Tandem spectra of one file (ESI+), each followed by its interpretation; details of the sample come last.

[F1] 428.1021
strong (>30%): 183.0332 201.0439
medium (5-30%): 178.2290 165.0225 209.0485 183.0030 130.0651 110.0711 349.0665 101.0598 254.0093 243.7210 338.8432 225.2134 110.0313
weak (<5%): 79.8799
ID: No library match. Formula: undetermined. Low-mass fragments fit 130.0651 C9H8N+, 110.0711 C5H8N3+, 101.0598 C5H9O2+. Energy setting: 40.

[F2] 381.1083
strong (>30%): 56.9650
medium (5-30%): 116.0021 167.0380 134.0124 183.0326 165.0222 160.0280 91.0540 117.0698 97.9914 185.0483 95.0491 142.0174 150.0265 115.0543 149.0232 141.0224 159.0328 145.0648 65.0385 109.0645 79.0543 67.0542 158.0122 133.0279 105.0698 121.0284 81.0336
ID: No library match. Formula: undetermined. Low-mass fragments fit 149.0232 C8H5O3+, 117.0698 C9H9+, 115.0543 C9H7+, 109.0645 C7H9O+, 105.0698 C8H9+, 95.0491 C6H7O+, 91.0540 C7H7+, 81.0336 C5H5O+, 79.0543 C6H7+, 67.0542 C5H7+, 65.0385 C5H5+. Often a marker: 91.0540 (benzyl or tropylium); isomers are possible. Energy setting: 80.

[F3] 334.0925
strong (>30%): 130.0653 [C9H8N+]
medium (5-30%): 109.0650 [C7H9O+] 56.9649 103.0544 [C8H7+] 84.9596 91.0542 [C7H7+] 95.0490 [C6H7O+] 144.0807 [C10H10N+ (loss of C6H6O7)]
weak (<5%): 130.9328 128.0495 [C9H6N+] 79.0542 [C6H7+] 115.0544 [C9H7+] 167.0724 129.0700 148.9438 180.9945 90.9476 164.9999 190.9347 138.9839 102.9700 287.2923 297.3722 85.0286 247.8076 198.8333 112.1044 321.7518
ID: Tentative composition C16H16NO7+. Energy setting: 80.

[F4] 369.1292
strong (>30%): 130.0649 [C9H8N+]
medium (5-30%): 131.0682 176.0704 [C10H10NO2+ (loss of C6H11NO6)]
weak (<5%): 193.1200 85.0282 172.0756 306.0973 133.0645 248.0951 175.0752 141.0181 288.0864
ID: C16H21N2O8+; most likely C16H17NO8 as [M+NH4]+. No structure assigned. Energy setting: 30.
Structure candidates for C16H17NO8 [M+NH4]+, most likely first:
  11% O=C(O)Cc1cn(C2OC(C(=O)O)C(O)C(O)C2O)c2ccccc12 (in silico)
  89% not listed

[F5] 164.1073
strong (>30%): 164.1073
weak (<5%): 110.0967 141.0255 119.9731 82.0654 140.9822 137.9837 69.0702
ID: C10H14NO+; most likely C10H13NO as [M+H]+. No structure assigned. Energy setting: 10.

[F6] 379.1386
strong (>30%): 175.1118 [C12H15O+]
medium (5-30%): 141.0182 [C6H5O4+] 85.0284 [C4H5O2+] 157.1012 [C12H13+] 196.1334
weak (<5%): 156.0772 203.0694 294.0183 136.0480 203.0813 203.1064 117.0699 158.9944 361.8254 252.0309 162.8495 223.7854 102.8615 147.1168
ID: Tentative composition C19H23O8+. Another ion of the same compound would help confirm this. Energy setting: 30.

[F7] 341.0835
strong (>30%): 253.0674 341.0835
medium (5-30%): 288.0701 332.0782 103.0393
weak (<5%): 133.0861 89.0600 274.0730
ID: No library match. Ranked ion formulas (unconfirmed): C11H21N2O6S2+ 0.22. Low-mass fragments fit 103.0393 C4H7O3+. Energy setting: 20.

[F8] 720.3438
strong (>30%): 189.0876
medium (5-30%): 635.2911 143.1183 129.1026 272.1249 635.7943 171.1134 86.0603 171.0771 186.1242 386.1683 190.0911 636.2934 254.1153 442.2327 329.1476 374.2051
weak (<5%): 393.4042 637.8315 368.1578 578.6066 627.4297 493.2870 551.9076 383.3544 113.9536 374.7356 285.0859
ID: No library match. Formula: undetermined. Low-mass fragments fit 171.1134 C8H15N2O2+, 171.0771 C7H11N2O3+, 143.1183 C7H15N2O+, 129.1026 C6H13N2O+, 86.0603 C4H8NO+. Energy setting: 25.

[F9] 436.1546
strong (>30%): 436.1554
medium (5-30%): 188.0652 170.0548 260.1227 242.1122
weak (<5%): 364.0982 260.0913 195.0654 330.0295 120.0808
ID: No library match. Formula: undetermined. Mass differences fit C6H8O6 to 260.1227. Low-mass fragments fit 120.0808 C8H10N+. Energy setting: 20.

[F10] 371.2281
strong (>30%): 89.0599 [C4H9O2+] 195.0654 [C10H11O4+ (loss of C6H24O5)] 177.0547 [C10H9O3+ (loss of C6H26O6)]
medium (5-30%): 195.1019 [C11H15O3+ (loss of C5H20O6)] 177.1387 133.0860 [C6H13O3+] 195.1491 85.0284 [C4H5O2+] 130.0648 149.0599 [C9H9O2+]
weak (<5%): 87.0440 [C4H7O2+] 73.0285 [C3H5O2+] 119.0489 [C8H7O+] 177.1023 141.0183 151.0753 84.0808 206.0502 121.0648 57.0336 135.0803 97.0282 237.9837 285.7233 75.0347 159.0808 340.0122 302.0605
ID: Tentative composition C16H35O9+. Energy setting: 40.

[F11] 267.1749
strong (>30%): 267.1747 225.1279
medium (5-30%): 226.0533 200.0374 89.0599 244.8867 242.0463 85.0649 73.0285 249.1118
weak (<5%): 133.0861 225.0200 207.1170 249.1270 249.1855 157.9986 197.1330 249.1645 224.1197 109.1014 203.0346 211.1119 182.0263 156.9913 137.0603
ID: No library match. Ranked ion formulas (unconfirmed): C19H23O+ 0.73. Under C19H23O+: assigned ions: 225.1279 C16H17O+, 207.1170 C16H15+, 85.0649 C5H9O+. Mass differences fit C3H6 to 225.1279. Energy setting: 20.

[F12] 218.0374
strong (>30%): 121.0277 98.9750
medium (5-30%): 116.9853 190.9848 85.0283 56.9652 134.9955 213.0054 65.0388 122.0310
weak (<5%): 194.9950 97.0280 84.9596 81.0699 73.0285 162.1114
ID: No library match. Formula: undetermined. Low-mass fragments fit 65.0388 C5H5+. Energy setting: 40.

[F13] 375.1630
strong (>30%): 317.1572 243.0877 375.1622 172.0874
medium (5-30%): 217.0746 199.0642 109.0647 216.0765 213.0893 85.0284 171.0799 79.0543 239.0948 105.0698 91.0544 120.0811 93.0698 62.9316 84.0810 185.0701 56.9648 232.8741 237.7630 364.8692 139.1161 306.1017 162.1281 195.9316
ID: Ion formula C15H28NaO9+; adduct and structure open. Another ion of the same compound would help confirm this. Energy setting: 50.

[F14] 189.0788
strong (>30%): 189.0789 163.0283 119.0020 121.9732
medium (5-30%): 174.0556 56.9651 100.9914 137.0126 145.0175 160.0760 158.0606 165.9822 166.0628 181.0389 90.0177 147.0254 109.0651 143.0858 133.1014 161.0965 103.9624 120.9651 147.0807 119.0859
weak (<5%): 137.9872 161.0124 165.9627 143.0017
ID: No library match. Formula: undetermined. Low-mass fragments fit 143.0858 C11H11+, 119.0859 C9H11+, 109.0651 C7H9O+. Energy setting: 20.

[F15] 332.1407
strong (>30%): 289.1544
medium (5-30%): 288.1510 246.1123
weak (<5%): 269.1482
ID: Tentative composition C17H19FN3O3+. Much of the strong signal is not assigned to this ion. Energy setting: 20.

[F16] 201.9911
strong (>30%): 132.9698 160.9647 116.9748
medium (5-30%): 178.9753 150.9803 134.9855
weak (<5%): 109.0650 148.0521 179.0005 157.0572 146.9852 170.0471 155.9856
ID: Reads as inorganic or metal-containing ion. Energy setting: 20.

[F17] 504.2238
strong (>30%): 328.1912 [C20H26NO3+ (loss of C6H8O6)] 119.0858 [C9H11+] 157.0651 [C11H9O+]
medium (5-30%): 91.0545 [C7H7+] 310.1801 [C20H24NO2+ (loss of C6H10O7)] 130.0655 [C9H8N+] 297.0778 473.1099 174.0917 [C11H12NO+] 172.0761 [C11H10NO+] 137.0963 [C9H13O+] 109.1014 [C8H13+]
weak (<5%): 296.0744 504.2241 [precursor] 154.1228 [C9H16NO+] 117.0700 [C9H9+] 192.1023 [C11H14NO2+] 67.0544 93.0700
ID: Tentative composition C26H34NO9+. Energy setting: 25.

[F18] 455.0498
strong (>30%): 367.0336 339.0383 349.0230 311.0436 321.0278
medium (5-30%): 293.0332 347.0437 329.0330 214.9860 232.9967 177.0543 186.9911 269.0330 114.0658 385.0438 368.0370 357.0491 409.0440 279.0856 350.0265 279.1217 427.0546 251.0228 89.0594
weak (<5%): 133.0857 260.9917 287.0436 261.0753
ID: Reads as metal adduct ion. Energy setting: 20.

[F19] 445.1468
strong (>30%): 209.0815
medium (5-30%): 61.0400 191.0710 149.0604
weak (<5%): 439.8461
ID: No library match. Formula: undetermined. Energy setting: 25.

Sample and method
Source given for the study: Homo sapiens
Dataset: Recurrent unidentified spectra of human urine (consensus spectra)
